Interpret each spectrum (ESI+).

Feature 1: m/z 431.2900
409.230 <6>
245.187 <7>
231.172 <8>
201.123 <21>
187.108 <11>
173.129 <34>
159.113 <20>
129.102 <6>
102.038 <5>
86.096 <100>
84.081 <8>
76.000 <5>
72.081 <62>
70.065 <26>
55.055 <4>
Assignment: Tentative formulas, best first: C25H39N2O4+ (score 0.80, explains 84%). Top candidate: [M+H]+ of C25H38N2O4. Assuming C25H39N2O4+: fragments: 245.187 C12H25N2O3+, 201.123 C9H17N2O3+, 187.108 C8H15N2O3+, 173.129 C8H17N2O2+, 159.113 C7H15N2O2+, 129.102 C6H13N2O+, 86.096 C5H12N+, 84.081 C5H10N+, 72.081 C4H10N+, 70.065 C4H8N+. Elutes at 184 s.

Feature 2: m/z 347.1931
329.182 <7> C14H25N4O5+ loss of H2O
240.134 <28> C11H18N3O3+
222.123 <6> C11H16N3O2+
215.140 <9> C10H19N2O3+
201.123 <6> C9H17N2O3+
197.171 <5>
166.183 <6>
129.102 <100> C6H13N2O+
86.096 <6> C5H12N+
84.106 <5>
84.081 <27> C5H10N+
70.066 <27> C4H8N+
Assignment: [M+H]+ of C14H26N4O6; a weak lead is Glu-Lys-Ala, CC(NC(=O)C(CCCCN)NC(=O)C(N)CCC(=O)O)C(=O)O or something close to it. Confidence 0.60. Elutes at 120 s.
Chance of each structure for C14H26N4O6 [M+H]+: Glu-Lys-Ala, CC(NC(=O)C(CCCCN)NC(=O)C(N)CCC(=O)O)C(=O)O: 60%; something else: 40%

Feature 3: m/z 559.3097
477.853 <7>
443.829 <7>
389.688 <8>
371.190 <7>
366.101 <7>
300.155 <11> C13H22N3O5+
286.139 <31> C12H20N3O5+
258.108 <12> C10H16N3O5+
234.013 <8>
187.072 <25> C8H7N6+
171.113 <27> C8H15N2O2+
143.118 <26> C7H15N2O+
129.102 <11> C6H13N2O+
99.936 <6>
98.903 <7>
86.096 <52> C5H12N+
84.081 <6> C5H10N+
72.081 <100> C4H10N+
70.066 <22> C4H8N+
Assignment: Likely formula C24H42N6O9 ([M+H]+, ion C24H43N6O9+). Confidence 0.89. Elutes at 133 s.

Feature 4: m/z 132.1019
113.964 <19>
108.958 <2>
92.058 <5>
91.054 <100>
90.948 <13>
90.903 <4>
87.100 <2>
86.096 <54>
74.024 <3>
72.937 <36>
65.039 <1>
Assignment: Composition C6H14NO2+; not identified further. Possibly formed in the source. Much of the strong signal is not assigned to this ion. Elutes at 124 s.

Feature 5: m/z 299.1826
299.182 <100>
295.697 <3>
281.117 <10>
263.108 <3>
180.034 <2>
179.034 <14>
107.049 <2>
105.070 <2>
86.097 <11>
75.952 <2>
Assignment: Low-mass fragments fit 105.070 C8H9+, 86.097 C5H12N+. Commonly read as 86.097 (leucine or isoleucine immonium), though other structures fit. Elutes at 198 s.

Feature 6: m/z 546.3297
504.371 <2>
495.937 <3>
404.938 <2>
346.013 <3>
284.197 <3>
268.332 <2>
267.035 <2>
263.139 <4>
219.114 <4>
216.143 <4>
215.139 <100> C10H19N2O3+
191.117 <4> C11H15N2O+
177.130 <2>
171.113 <3>
120.081 <9> C8H10N+
90.076 <2>
86.096 <44> C5H12N+
83.120 <2>
72.081 <5> C4H10N+
70.065 <56> C4H8N+
Assignment: Ion formula probably C28H44N5O6+. Confidence 0.64. Elutes at 209 s.

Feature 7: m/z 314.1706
155.082 <15> C7H11N2O2+
132.102 <48> C6H14NO2+
86.096 <100> C5H12N+
84.081 <7> C5H10N+
79.971 <7>
72.081 <12> C4H10N+
70.065 <8> C4H8N+
62.980 <5>
Assignment: Likely formula C14H23N3O5 ([M+H]+, ion C14H24N3O5+). Confidence 0.84. Elutes at 62 s.
Chance of each structure for C14H23N3O5 [M+H]+: CCC(C)C(NC(=O)C(C)NC(=O)C1CCC(=O)N1)C(=O)O (in silico): 8%; CC(C)CC(NC(=O)C(C)NC(=O)C1CCC(=O)N1)C(=O)O (in silico): 3%; something else: 89%

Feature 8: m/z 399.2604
374.831 <6>
299.718 <6>
229.155 <26> C11H21N2O3+
215.138 <42> C10H19N2O3+
169.134 <8> C9H17N2O+
169.097 <9> C8H13N2O2+
164.868 <7>
141.103 <9> C7H13N2O+
129.102 <10> C6H13N2O+
120.081 <11> C8H10N+
102.056 <7> C4H8NO2+
86.097 <57> C5H12N+
84.081 <12> C5H10N+
72.081 <32> C4H10N+
70.065 <100> C4H8N+
Assignment: [M+H]+ of C19H34N4O5; a weak lead is CCC(C)C(NC(=O)C1CCCN1C(=O)C(NC(=O)C(C)N)C(C)C)C(=O)O or something close to it. Confidence 0.52. Elutes at 154 s.
Chance of each structure for C19H34N4O5 [M+H]+: CCC(C)C(NC(=O)C1CCCN1C(=O)C(NC(=O)C(C)N)C(C)C)C(=O)O: 12%; CCC(C)C(NC(=O)C1CCCN1C(=O)C(C)NC(=O)C(N)C(C)C)C(=O)O (in silico): 4%; something else: 84%

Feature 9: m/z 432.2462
432.253 <9>
267.161 <6> C16H19N4+
233.150 <7> C10H21N2O4+
215.136 <5>
200.103 <40> C8H14N3O3+
187.071 <6> C7H11N2O4+
183.077 <26> C8H11N2O3+
173.093 <9> C7H13N2O3+
170.029 <5> C3H8NO7+
155.082 <6> C7H11N2O2+
147.076 <27> C5H11N2O3+
130.050 <8> C5H8NO3+
129.102 <55> C6H13N2O+
102.055 <6> C4H8NO2+
89.071 <27> C3H9N2O+
86.097 <100> C5H12N+
84.081 <50> C5H10N+
84.044 <12> C4H6NO+
74.060 <7> C3H8NO+
72.081 <49> C4H10N+
70.065 <24> C4H8N+
Assignment: Likely formula C18H33N5O7 ([M+H]+, ion C18H34N5O7+). This scan alone may not settle the call. Confidence 0.73. Elutes at 32 s.

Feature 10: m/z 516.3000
447.255 <5>
357.062 <5>
341.208 <6> C17H29N2O5+
258.123 <5> C14H16N3O2+
203.102 <100> C8H15N2O4+
201.124 <23> C9H17N2O3+
201.086 <5> C8H13N2O4+
187.107 <6> C8H15N2O3+
185.128 <22> C9H17N2O2+
185.092 <7> C8H13N2O3+
183.149 <5> C10H19N2O+
183.113 <8> C9H15N2O2+
173.128 <24> C8H17N2O2+
161.051 <6>
157.134 <26> C8H17N2O+
129.102 <21> C6H13N2O+
120.081 <6> C8H10N+
86.096 <92> C5H12N+
84.081 <8> C5H10N+
72.081 <41> C4H10N+
70.065 <65> C4H8N+
Assignment: Likely formula C23H41N5O8 ([M+H]+, ion C23H42N5O8+). Confidence 0.76. Elutes at 171 s.

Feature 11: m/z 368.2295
280.246 <6>
237.134 <38> C11H17N4O2+
209.140 <42> C10H17N4O+
164.119 <9> C9H14N3+
156.077 <14> C6H10N3O2+
135.136 <7>
112.054 <6>
110.071 <100> C5H8N3+
72.081 <8> C4H10N+
Assignment: Likely formula C17H29N5O4 ([M+H]+, ion C17H30N5O4+). Confidence 0.95. Elutes at 46 s.
Chance of each structure for C17H29N5O4 [M+H]+: CCC(C)C(NC(=O)C(NC(=O)C(N)Cc1cnc[nH]1)C(C)C)C(=O)O: 17%; CC(C)CC(NC(=O)C(NC(=O)C(N)Cc1cnc[nH]1)C(C)C)C(=O)O: 6%; something else: 77%

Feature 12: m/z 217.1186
217.119 <12> C9H17N2O4+ (precursor)
149.149 <2>
121.002 <2>
72.081 <11> C4H10N+
70.065 <100> C4H8N+
Assignment: Likely formula C9H16N2O4 ([M+H]+, ion C9H17N2O4+). Likely class: Carboxylic acids and derivatives. Confidence 0.77. Elutes at 151 s.
Chance of each structure for C9H16N2O4 [M+H]+: 2,5-Bis(acetylamino)pentanoic acid, CC(=O)NCCCC(NC(C)=O)C(=O)O: 27%; prolylthreonine, CC(O)C(NC(=O)C1CCCN1)C(=O)O: 3%; something else: 70%

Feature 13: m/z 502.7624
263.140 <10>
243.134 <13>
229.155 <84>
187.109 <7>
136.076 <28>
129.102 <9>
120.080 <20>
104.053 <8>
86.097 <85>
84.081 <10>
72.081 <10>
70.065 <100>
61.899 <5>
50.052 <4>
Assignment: Low-mass fragments fit 136.076 C8H10NO+, 129.102 C6H13N2O+, 120.080 C8H10N+, 86.097 C5H12N+, 84.081 C5H10N+, 72.081 C4H10N+, 70.065 C4H8N+. Commonly read as 136.076 (tyrosine immonium), 120.080 (phenylalanine immonium), 86.097 (leucine or isoleucine immonium), though other structures fit. Elutes at 188 s.

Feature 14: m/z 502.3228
489.829 <7>
466.538 <7>
280.247 <7>
214.792 <7>
171.113 <8> C8H15N2O2+
143.118 <10> C7H15N2O+
129.102 <10> C6H13N2O+
86.096 <100> C5H12N+
70.065 <26> C4H8N+
51.049 <5>
Assignment: Likely formula C23H43N5O7 ([M+H]+, ion C23H44N5O7+). This scan alone may not settle the call. Confidence 0.89. Elutes at 195 s.

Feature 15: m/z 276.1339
276.134 <55> C14H18N3O3+ (precursor)
231.112 <5> C13H15N2O2+ loss of CH3NO
230.128 <5> C13H16N3O+ loss of CH2O2
166.086 <20> C9H12NO2+
129.102 <6> C6H13N2O+
129.066 <5> C5H9N2O2+
120.929 <4>
120.081 <46> C8H10N+
84.081 <5> C5H10N+
84.045 <11> C4H6NO+
83.060 <100> C4H7N2+
Assignment: [M+H-H2O]+ of C14H19N3O4; a weak lead is Gln-Phe, NC(=O)CCC(N)C(=O)NC(Cc1ccccc1)C(=O)O or something close to it. Likely class: Carboxylic acids and derivatives. Confidence 0.56. Elutes at 52 s.
Chance of each structure: Gln-Phe, NC(=O)CCC(N)C(=O)NC(Cc1ccccc1)C(=O)O as [M+H-H2O]+: 56%; N#CCCC(N)C(=O)NC(Cc1ccccc1)C(=O)O as [M+H]+ (in silico): 6%; something else: 38%

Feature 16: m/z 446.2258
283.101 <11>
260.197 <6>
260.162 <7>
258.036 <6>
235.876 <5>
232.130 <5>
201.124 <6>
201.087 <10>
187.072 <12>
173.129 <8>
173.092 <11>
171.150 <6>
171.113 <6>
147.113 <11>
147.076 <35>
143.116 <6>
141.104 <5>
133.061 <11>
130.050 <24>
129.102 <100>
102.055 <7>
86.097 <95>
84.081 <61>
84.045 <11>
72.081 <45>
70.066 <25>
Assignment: Low-mass fragments fit 173.092 C7H13N2O3+, 147.113 C6H15N2O2+, 147.076 C5H11N2O3+, 130.050 C5H8NO3+, 129.102 C6H13N2O+, 102.055 C4H8NO2+, 86.097 C5H12N+, 84.081 C5H10N+, 84.045 C4H6NO+, 72.081 C4H10N+, 70.066 C4H8N+. Commonly read as 86.097 (leucine or isoleucine immonium), 84.081 (lysine or pipecolate immonium), 70.066 (proline immonium), though other structures fit. Elutes at 30 s.

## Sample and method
Sample origin: Rattus norvegicus
Acquired on: Q Exactive
Study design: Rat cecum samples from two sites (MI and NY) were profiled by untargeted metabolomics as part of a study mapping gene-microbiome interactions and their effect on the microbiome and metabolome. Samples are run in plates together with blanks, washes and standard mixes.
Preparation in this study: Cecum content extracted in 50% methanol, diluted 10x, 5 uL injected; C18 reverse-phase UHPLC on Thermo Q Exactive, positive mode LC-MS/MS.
Setting: site NY
Method: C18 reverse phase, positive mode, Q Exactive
Material: cecum
Extract: 50% MeOH
Study: CMI - SEED - Cecum Metabolomics
Repository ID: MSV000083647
